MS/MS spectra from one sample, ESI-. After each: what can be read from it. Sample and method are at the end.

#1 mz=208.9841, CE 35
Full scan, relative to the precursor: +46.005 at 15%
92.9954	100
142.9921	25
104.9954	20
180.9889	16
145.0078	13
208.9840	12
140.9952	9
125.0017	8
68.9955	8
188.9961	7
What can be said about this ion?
C5F7O-; most likely C5HF7O as [M-H]-. No structure assigned. (p = 0.81). Observed at 408 s.
Fragment ions: 68.9955 CF3- (loss of C4F4O); 92.9954 C3F3- (loss of C2F4O); 104.9954 C4F3- (loss of CF4O); 142.9921 C4F5- (loss of CF2O); 180.9889 C4F7- (loss of CO); 208.9840 C5F7O- precursor

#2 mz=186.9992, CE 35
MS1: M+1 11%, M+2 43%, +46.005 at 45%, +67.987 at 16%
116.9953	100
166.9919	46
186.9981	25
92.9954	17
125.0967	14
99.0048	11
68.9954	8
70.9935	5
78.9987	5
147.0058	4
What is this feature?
C6HF6-; most likely C6H2F6 as [M-H]-. No structure assigned. (p = 0.77). Observed at 407 s.
Ranked candidates for C6H2F6 [M-H]-: FC(F)(F)C#CC=CC(F)(F)F (in silico) (0.12); other (0.88)
Fragment ions: 68.9954 CF3- (loss of C5HF3); 92.9954 C3F3- (loss of C3HF3); 99.0048 C5HF2- (loss of CF4); 116.9953 C5F3- (loss of CHF3); 166.9919 C6F5- (loss of HF); 186.9981 C6HF6- precursor

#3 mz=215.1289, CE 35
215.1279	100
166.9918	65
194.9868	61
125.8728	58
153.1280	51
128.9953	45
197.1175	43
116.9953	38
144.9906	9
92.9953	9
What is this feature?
Composition C11H19O4-; not identified further. The spectrum may be mixed. Observed at 407 s.

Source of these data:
Organism or sample type: Homo sapiens
Instrument: Thermo Orbitrap Fusion Lumos Tribrid
Material: pre-infusion CD19 CAR-T cells
Method: reversed-phase negative mode
Clinical group: leukemia
Sample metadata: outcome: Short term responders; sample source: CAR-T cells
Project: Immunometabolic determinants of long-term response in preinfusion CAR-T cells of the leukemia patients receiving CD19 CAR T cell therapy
